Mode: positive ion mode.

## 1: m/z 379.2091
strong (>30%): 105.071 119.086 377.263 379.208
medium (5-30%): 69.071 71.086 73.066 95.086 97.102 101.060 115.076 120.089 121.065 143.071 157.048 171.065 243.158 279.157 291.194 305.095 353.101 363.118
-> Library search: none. No formula scored well. Low-mass fragments fit 119.086 C9H11+, 105.071 C8H9+, 97.102 C7H13+, 95.086 C7H11+, 73.066 C4H9O+, 71.086 C5H11+, 69.071 C5H9+. Observed at 712 s.

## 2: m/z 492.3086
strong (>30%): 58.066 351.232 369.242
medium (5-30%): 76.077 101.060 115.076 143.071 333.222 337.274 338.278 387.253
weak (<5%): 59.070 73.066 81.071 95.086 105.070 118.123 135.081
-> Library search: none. Candidate ion formulas, none certain: C24H47NO7P+ (score 0.37, explains 91%); C31H42NO4+ (score 0.15, explains 91%). Low-mass fragments fit 101.060 C5H9O2+, 76.077 C3H10NO+, 58.066 C3H8N+. Observed at 712 s.

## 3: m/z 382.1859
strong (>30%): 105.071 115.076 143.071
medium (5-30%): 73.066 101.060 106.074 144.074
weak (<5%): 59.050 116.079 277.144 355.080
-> Ion formula probably C19H28NO7+. Observed at 713 s.
Peak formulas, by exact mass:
- 73.066: C4H9O+
- 101.060: C5H9O2+
- 105.071: C8H9+
- 115.076: C6H11O2+

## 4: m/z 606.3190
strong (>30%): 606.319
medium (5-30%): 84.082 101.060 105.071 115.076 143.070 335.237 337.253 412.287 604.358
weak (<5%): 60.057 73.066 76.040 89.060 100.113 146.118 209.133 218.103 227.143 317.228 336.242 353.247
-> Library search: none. No formula scored well. Low-mass fragments fit 105.071 C8H9+, 101.060 C5H9O2+, 100.113 C6H14N+, 89.060 C4H9O2+, 84.082 C5H10N+, 76.040 C2H6NO2+, 73.066 C4H9O+. Possible markers: 89.060 (polyethylene glycol unit), 84.082 (lysine or pipecolate immonium). Observed at 714 s.

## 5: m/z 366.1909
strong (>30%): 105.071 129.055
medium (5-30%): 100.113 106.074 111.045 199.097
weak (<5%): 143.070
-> Ion formula probably C19H28NO6+. Observed at 714 s.
Peak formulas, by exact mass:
- 105.071: C8H9+
- 111.045: C6H7O2+
- 129.055: C6H9O3+
- 199.097: C10H15O4+ (C9H13NO2 lost)

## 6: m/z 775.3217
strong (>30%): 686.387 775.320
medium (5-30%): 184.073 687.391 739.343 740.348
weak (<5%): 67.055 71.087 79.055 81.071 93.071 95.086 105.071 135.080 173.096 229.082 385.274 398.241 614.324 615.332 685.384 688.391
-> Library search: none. No formula scored well. Low-mass fragments fit 93.071 C7H9+, 81.071 C6H9+. Observed at 714 s.

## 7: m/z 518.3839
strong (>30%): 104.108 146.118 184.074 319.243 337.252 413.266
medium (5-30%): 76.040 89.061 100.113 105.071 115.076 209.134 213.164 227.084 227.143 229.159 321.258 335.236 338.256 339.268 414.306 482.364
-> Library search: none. No formula scored well. Mass differences fit 2 H2O to 482.364. Low-mass fragments fit 105.071 C8H9+, 104.108 C5H14NO+, 100.113 C6H14N+, 89.061 C4H9O2+, 76.040 C2H6NO2+. Possible markers: 104.108 (choline), 89.061 (polyethylene glycol unit). Observed at 714 s.

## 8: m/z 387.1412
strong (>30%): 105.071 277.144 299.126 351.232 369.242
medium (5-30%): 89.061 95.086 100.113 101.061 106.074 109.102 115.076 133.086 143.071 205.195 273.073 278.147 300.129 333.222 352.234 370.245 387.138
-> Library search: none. No formula scored well. Low-mass fragments fit 109.102 C8H13+, 105.071 C8H9+, 101.061 C5H9O2+, 100.113 C6H14N+, 95.086 C7H11+, 89.061 C4H9O2+. Possible markers: 89.061 (polyethylene glycol unit). Observed at 714 s.

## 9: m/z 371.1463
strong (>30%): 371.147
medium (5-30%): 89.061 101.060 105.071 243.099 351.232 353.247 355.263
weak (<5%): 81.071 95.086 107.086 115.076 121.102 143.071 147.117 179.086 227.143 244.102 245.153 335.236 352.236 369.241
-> Ion formula probably C19H24NaO6+. Observed at 715 s.
Peak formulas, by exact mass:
- 81.071: C6H9+
- 89.061: C4H9O2+
- 95.086: C7H11+
- 101.060: C5H9O2+
- 105.071: C8H9+
- 107.086: C8H11+
- 115.076: C6H11O2+
- 121.102: C9H13+
- 147.117: C11H15+
- 179.086: C14H11+ (C5H13NaO6 lost)
- 243.099: C13H16NaO3+ (C6H8O3 lost)
- 371.147: C19H24NaO6+ precursor

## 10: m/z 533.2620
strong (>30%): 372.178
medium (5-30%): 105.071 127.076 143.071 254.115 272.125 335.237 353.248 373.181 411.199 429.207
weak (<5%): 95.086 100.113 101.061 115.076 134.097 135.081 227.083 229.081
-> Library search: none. No formula scored well. Low-mass fragments fit 127.076 C7H11O2+, 105.071 C8H9+. Observed at 715 s.

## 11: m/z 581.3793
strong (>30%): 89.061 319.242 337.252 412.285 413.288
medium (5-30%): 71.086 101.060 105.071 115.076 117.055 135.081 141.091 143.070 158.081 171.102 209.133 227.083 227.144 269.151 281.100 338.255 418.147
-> Ion formula probably C31H53N2O8+. This ion alone may not settle the call. Observed at 715 s.
Peak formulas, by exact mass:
- 71.086: C5H11+
- 101.060: C5H9O2+
- 105.071: C8H9+
- 115.076: C6H11O2+
- 117.055: C5H9O3+
- 135.081: C9H11O+
- 141.091: C8H13O2+
- 158.081: C7H12NO3+
- 171.102: C9H15O3+
- 209.133: C16H17+
- 227.083: C13H11N2O2+
- 227.144: C16H19O+
- 269.151: C13H21N2O4+
- 281.100: C9H17N2O8+
- 319.242: C24H31+
- 412.285: C23H40O6+•

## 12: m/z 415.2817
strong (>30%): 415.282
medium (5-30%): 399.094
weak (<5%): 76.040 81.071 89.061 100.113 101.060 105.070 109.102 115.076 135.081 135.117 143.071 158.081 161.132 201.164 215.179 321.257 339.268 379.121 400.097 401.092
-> Ion formula C24H40NaO4+; adduct and structure open. Likely class: Steroids and steroid derivatives. Observed at 715 s.
Peak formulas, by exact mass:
- 81.071: C6H9+
- 101.060: C5H9O2+
- 105.070: C8H9+
- 109.102: C8H13+
- 115.076: C6H11O2+
- 135.081: C9H11O+
- 135.117: C10H15+
- 161.132: C12H17+
- 201.164: C15H21+
- 415.282: C24H40NaO4+ precursor

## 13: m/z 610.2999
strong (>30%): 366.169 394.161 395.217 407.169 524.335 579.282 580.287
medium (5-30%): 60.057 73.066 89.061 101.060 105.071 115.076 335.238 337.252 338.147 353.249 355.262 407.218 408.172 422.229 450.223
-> Ion formula probably C33H41N5NaO5+. This ion alone may not settle the call. Observed at 715 s.
Peak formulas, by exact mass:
- 73.066: C4H9O+
- 101.060: C5H9O2+
- 105.071: C8H9+
- 115.076: C6H11O2+
- 353.249: C24H33O2+
- 394.161: C30H20N+
- 407.169: C20H24N4NaO4+
- 422.229: C22H31N4NaO3+•
- 579.282: C32H38N5NaO4+•

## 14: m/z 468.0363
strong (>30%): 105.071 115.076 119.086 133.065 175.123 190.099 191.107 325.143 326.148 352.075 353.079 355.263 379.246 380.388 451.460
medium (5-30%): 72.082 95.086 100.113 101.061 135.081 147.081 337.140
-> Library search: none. No formula scored well. Low-mass fragments fit 119.086 C9H11+, 105.071 C8H9+, 101.061 C5H9O2+, 100.113 C6H14N+, 95.086 C7H11+, 72.082 C4H10N+. Observed at 716 s.

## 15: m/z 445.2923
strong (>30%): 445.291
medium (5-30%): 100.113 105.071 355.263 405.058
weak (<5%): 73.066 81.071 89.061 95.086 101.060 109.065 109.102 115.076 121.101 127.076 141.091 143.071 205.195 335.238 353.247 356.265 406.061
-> Ion formula probably C25H42NaO5+. This ion alone may not settle the call. Observed at 717 s.
Peak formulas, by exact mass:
- 73.066: C4H9O+
- 81.071: C6H9+
- 95.086: C7H11+
- 101.060: C5H9O2+
- 105.071: C8H9+
- 109.065: C7H9O+
- 109.102: C8H13+
- 115.076: C6H11O2+
- 121.101: C9H13+
- 127.076: C7H11O2+
- 141.091: C8H13O2+
- 205.195: C15H25+
- 335.238: C24H31O+ (CH11NaO4 lost)
- 445.291: C25H42NaO5+ precursor

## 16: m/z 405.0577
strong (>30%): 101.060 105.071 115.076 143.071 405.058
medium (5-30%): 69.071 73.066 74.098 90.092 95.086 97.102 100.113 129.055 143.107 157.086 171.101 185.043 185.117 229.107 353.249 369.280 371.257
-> Ion formula probably C20H14NaO8+. A better scan would help confirm this. Observed at 718 s.

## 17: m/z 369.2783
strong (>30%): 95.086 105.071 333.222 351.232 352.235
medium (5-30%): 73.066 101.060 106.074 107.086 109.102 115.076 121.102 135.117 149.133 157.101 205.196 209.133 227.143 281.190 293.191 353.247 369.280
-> Ion formula probably C25H37O2+. Observed at 718 s.
Peak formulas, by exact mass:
- 73.066: C4H9O+
- 95.086: C7H11+
- 101.060: C5H9O2+
- 105.071: C8H9+
- 107.086: C8H11+
- 109.102: C8H13+
- 115.076: C6H11O2+
- 121.102: C9H13+
- 135.117: C10H15+
- 149.133: C11H17+
- 157.101: C12H13+
- 205.196: C15H25+ (C10H12O2 lost)
- 209.133: C16H17+ (C9H20O2 lost)
- 227.143: C16H19O+ (C9H18O lost)
- 281.190: C20H25O+ (C5H12O lost)
- 353.247: C24H33O2+ (CH4 lost)
- 369.280: C25H37O2+ precursor
Candidates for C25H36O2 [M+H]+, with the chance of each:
- Variecolin, C=C(C)C1CCC2(C)CCC3(C)CC4C(C)CC(=O)C4C(C=O)=CCC3C12 (30%)
- something else (70%)

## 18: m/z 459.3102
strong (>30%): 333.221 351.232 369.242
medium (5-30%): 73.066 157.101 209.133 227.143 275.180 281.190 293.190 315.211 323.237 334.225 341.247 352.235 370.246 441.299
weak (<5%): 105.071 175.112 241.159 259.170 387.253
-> Ion formula probably C28H43O5+. Much of the strong signal is not assigned to this ion. Observed at 719 s.

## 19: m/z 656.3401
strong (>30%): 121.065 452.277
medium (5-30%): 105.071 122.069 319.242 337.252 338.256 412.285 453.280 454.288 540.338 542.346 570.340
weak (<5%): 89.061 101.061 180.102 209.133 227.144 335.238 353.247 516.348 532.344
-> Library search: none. No formula scored well. Mass differences fit C3H2O3 to 570.340. Low-mass fragments fit 105.071 C8H9+. Observed at 719 s.

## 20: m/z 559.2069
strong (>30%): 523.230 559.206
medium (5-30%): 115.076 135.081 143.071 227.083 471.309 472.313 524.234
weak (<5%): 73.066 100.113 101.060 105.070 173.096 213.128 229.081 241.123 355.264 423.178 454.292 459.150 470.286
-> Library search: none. No formula scored well. Mass differences fit HCl to 523.230. Low-mass fragments fit 135.081 C9H11O+, 105.070 C8H9+, 101.060 C5H9O2+, 100.113 C6H14N+, 73.066 C4H9O+. Observed at 719 s.

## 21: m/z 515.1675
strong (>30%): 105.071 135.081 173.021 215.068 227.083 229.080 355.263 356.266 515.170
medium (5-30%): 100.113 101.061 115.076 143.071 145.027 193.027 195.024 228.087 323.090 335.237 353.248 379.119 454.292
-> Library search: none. No formula scored well. Low-mass fragments fit 105.071 C8H9+, 101.061 C5H9O2+, 100.113 C6H14N+. Observed at 720 s.

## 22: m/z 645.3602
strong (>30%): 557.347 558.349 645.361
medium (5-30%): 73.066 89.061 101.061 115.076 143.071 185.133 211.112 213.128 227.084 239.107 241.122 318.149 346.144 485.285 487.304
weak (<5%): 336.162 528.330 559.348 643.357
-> Ion formula probably C34H54NaO10+. Observed at 720 s.
Peak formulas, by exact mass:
- 73.066: C4H9O+
- 101.061: C5H9O2+
- 115.076: C6H11O2+
- 185.133: C14H17+
- 211.112: C15H15O+
- 213.128: C15H17O+
- 239.107: C16H15O2+
- 487.304: C27H44NaO6+ (C7H10O4 lost)
- 645.361: C34H54NaO10+ precursor

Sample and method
Source: Fusarium fujikuroi
Instrument: Q Exactive
Sample: treatment: conditioned medium of R. solanacearum ΔrmyA mutant (no ralsolamycin); medium: high-nitrogen ICI medium (60 mM NH4NO3); material: culture extract
Dataset: Fusarium
